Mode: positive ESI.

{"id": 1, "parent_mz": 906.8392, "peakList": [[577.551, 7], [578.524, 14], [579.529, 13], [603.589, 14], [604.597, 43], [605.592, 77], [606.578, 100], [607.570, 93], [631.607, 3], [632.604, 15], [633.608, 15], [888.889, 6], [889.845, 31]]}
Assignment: Best ion formula, uncertain: C57H110NO6+. What was isolated is the M+2 isotope of that ion. Retention 1726 s.

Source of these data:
Species: Homo sapiens
Instrument: LTQ Velos ETD
Run details: material: blood plasma; clinical group: undiagnosed disease network participant (proband or relative); method: LC-MS/MS lipidomics positive mode
Title: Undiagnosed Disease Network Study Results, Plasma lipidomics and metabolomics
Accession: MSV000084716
